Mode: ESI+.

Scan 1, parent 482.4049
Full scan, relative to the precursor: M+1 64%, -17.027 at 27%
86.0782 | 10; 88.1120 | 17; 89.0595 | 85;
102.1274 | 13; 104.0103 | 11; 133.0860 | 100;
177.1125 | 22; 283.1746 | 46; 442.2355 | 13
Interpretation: Small ions: 133.0860 C6H13O3+, 102.1274 C6H16N+, 89.0595 C4H9O2+, 88.1120 C5H14N+. Often a marker: 133.0860 (polyethylene glycol unit), 89.0595 (polyethylene glycol unit); isomers are possible. RT = 20.7 min Energy setting: 30.

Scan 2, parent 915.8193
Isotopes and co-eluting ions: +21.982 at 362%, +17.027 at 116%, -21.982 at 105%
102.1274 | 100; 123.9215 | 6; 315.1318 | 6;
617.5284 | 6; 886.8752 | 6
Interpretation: Best ion formula, uncertain: C58H108NO6+. What was isolated is the M+1 isotope of that ion. RT = 20.7 min Energy setting: 30.

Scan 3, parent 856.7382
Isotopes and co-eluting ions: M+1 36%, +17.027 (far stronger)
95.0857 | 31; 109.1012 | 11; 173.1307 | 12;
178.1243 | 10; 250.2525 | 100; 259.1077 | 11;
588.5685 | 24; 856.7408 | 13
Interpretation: Best ion formula, uncertain: C54H98NO6+. This scan alone may not settle the call. RT = 20.7 min Energy setting: 30.

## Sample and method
Instrument: Thermo Orbitrap ID-X Tribrid
Run type: pooled QC
Method: positive mode lipidomics, C18
Sample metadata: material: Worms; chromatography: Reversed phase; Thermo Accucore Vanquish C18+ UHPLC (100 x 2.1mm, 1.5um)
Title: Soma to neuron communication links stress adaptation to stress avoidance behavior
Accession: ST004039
